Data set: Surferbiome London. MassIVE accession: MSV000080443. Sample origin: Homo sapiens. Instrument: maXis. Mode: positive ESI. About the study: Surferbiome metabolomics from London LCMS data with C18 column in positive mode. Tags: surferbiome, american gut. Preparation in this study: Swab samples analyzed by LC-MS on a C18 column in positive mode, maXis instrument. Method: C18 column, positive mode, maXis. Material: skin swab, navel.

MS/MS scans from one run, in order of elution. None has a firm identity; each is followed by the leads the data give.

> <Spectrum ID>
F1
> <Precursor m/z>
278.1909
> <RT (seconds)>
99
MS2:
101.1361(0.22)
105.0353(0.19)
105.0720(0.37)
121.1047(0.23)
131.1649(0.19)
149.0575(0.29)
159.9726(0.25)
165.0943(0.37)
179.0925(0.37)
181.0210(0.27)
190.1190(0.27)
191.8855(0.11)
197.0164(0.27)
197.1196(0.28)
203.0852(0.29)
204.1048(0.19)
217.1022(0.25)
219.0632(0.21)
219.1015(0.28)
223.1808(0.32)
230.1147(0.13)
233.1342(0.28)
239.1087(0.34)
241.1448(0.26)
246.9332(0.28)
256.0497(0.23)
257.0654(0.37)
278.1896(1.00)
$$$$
Ion formula probably C20H24N+. This scan alone may not settle the call. Some main peaks are unassigned, so the spectrum may be mixed.

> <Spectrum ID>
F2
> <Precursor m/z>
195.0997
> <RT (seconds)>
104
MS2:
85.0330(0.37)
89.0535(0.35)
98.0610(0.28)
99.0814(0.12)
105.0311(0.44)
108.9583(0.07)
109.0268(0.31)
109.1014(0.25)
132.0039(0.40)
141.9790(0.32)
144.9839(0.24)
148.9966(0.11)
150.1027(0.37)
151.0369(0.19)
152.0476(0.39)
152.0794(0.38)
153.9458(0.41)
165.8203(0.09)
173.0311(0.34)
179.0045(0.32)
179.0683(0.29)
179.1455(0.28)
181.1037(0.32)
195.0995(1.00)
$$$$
The ion is C9H16NaO3+. This ion alone may not settle the call.

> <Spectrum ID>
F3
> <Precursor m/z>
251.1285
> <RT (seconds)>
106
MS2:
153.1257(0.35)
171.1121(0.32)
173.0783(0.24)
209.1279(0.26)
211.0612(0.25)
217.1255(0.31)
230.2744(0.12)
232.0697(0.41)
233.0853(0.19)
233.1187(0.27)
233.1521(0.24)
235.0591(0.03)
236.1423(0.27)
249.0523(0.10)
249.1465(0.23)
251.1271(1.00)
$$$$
Ion formula probably C14H19O4+. This spectrum alone may not be enough to confirm it. Some main peaks are unassigned, so the spectrum may be mixed.

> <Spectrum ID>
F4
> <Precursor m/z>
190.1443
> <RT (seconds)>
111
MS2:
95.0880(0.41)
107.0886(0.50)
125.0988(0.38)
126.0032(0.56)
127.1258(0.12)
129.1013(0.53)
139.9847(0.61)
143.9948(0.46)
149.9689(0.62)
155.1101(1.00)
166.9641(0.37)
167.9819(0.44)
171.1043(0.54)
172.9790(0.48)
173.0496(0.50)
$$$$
Ion formula probably C9H20NO3+. This ion alone may not settle the call. Some main peaks are unassigned, so the spectrum may be mixed.

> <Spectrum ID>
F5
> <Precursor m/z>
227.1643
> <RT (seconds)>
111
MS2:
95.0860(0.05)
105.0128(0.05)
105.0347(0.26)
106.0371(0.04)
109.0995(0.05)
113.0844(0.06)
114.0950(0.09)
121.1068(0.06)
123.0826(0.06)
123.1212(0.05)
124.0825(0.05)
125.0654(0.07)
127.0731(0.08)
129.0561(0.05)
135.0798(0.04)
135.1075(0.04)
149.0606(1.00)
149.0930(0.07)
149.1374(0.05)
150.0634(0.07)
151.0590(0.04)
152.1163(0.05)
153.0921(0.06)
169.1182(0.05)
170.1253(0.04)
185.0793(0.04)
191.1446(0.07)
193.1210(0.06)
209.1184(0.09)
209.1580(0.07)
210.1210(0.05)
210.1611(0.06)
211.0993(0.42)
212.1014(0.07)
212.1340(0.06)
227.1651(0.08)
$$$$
Ion formula probably C13H23O3+. Some main peaks are unassigned, so the spectrum may be mixed.

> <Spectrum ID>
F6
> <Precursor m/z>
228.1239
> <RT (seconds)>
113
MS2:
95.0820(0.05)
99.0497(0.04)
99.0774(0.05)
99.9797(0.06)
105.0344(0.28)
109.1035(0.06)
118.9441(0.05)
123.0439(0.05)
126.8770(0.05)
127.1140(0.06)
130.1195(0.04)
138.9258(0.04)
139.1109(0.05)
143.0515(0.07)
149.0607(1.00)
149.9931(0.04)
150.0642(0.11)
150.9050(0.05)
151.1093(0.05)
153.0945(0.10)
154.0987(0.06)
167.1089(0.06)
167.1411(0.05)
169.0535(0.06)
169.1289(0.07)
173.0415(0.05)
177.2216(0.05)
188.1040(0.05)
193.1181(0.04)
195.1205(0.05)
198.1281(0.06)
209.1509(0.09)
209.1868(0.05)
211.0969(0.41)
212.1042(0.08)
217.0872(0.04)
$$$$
The ion is C11H18NO4+. This scan alone may not settle the call.

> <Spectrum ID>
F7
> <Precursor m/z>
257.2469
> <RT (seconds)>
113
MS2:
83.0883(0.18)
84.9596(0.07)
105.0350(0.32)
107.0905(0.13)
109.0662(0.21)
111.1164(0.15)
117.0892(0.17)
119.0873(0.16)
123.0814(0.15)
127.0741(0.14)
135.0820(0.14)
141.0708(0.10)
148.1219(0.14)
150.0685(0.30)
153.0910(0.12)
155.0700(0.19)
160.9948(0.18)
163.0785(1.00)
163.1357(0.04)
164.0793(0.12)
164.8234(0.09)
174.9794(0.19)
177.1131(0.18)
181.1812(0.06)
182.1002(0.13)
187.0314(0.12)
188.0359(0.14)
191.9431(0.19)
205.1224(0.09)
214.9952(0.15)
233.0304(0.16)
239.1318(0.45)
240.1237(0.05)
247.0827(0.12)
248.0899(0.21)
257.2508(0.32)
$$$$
Small ions: 111.1164 C8H15+. Formula: undetermined. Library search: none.

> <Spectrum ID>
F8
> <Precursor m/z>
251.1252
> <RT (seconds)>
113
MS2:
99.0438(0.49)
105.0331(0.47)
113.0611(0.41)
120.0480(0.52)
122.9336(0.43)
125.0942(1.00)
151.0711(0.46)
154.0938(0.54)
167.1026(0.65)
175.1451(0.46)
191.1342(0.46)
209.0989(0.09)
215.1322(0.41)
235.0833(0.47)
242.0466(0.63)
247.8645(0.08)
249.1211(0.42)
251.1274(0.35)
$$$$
Ion formula probably C12H20NaO4+. This ion alone may not settle the call.

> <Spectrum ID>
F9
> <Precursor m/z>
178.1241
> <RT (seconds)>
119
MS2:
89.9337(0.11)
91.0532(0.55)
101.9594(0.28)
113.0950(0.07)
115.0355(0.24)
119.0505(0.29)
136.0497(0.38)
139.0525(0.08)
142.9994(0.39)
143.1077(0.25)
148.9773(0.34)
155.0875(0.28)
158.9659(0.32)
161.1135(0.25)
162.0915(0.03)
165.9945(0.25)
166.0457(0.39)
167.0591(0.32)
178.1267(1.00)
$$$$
Mass differences fit C3H9N to 119.0505. Formula: undetermined. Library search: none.

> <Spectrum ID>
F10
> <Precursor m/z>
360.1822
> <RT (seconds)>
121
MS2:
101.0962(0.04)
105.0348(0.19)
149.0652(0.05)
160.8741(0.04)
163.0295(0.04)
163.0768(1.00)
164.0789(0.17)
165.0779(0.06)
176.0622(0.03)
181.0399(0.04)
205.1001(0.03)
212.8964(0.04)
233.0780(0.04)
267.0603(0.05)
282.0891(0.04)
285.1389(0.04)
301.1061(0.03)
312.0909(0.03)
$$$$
The ion is C20H26NO5+. This scan alone may not settle the call.

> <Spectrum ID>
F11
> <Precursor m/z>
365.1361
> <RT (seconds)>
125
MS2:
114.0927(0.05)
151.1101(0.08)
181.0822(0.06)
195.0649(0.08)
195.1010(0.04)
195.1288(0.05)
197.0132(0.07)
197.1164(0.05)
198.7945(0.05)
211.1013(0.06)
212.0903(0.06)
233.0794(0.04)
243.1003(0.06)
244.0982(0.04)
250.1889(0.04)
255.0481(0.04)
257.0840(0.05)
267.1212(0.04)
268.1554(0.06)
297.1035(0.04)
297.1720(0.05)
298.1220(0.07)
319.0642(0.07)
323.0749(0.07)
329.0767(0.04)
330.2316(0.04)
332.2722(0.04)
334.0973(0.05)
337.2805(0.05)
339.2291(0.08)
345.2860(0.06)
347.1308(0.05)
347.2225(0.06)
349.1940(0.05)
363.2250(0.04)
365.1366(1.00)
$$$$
Ion formula probably C20H22NaO5+. This ion alone may not settle the call.

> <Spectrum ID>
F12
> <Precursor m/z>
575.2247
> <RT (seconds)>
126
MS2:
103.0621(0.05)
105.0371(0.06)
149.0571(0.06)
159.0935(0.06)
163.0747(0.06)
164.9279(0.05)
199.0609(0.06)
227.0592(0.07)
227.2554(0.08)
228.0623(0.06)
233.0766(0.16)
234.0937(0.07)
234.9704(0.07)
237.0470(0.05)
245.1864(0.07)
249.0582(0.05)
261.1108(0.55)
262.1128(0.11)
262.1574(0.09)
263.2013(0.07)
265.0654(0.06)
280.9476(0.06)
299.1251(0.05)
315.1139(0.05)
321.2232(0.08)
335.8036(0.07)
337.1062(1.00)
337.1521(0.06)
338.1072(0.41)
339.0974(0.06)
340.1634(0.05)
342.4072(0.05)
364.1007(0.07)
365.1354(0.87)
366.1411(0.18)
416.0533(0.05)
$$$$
Likely formula C31H36O9 ([M+Na]+, ion C31H36NaO9+). (p = 0.75).
Annotated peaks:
  149.0571 = C7H10NaO2+
  163.0747 = C10H11O2+
  233.0766 = C11H14NaO4+
  245.1864 = C15H26NaO+
  261.1108 = C15H17O4+
  337.1062 = C20H17O5+
  339.0974 = C21H16NaO3+

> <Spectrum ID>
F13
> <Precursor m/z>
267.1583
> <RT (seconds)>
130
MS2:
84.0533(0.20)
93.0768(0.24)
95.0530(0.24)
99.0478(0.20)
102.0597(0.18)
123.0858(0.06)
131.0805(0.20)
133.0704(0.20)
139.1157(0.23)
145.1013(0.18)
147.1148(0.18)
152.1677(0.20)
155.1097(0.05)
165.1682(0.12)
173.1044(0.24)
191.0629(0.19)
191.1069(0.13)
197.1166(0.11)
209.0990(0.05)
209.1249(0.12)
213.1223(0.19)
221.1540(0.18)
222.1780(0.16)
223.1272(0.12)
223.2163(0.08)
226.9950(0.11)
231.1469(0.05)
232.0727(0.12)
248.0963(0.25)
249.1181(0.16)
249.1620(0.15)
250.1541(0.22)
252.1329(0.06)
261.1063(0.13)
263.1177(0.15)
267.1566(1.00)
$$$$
Small ions: 145.1013 C11H13+, 131.0805 C5H11N2O2+. Formula: undetermined. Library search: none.

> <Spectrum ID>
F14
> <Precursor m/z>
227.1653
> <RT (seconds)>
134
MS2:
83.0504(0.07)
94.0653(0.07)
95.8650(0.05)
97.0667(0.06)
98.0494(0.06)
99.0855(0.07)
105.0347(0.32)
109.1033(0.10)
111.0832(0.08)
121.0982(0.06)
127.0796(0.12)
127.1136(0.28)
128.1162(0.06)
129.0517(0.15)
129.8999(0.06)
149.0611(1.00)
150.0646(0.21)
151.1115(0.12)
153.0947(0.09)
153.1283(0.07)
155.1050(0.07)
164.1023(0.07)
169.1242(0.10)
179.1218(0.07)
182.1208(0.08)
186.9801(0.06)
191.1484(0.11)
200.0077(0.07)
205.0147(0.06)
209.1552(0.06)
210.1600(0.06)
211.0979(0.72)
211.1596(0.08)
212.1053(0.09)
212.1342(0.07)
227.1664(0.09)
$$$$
Ion formula probably C13H23O3+. This spectrum alone may not be enough to confirm it. Some main peaks are unassigned, so the spectrum may be mixed.

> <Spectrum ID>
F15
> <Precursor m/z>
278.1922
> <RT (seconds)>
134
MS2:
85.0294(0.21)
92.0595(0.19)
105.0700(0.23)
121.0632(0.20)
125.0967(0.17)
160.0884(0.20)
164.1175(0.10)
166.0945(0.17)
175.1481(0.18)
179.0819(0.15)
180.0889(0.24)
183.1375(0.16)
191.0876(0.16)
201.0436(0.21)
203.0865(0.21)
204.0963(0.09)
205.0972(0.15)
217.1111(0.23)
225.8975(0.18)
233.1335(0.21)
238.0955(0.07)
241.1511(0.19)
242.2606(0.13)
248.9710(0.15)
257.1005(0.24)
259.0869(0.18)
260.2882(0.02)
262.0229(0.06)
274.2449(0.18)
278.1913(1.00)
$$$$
Mass differences fit C2H7N to 233.1335. Small ions: 105.0700 C8H9+. Formula: undetermined. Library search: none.

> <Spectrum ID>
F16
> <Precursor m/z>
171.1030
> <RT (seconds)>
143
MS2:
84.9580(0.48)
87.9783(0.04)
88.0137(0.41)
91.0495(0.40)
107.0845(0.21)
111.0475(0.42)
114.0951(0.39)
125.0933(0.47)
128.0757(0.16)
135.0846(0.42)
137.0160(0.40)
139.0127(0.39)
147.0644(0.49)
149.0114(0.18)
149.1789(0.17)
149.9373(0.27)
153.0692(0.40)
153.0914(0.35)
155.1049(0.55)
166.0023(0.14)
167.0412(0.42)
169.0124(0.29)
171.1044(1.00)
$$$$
Mass differences fit H2O to 153.0914. Formula: undetermined. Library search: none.
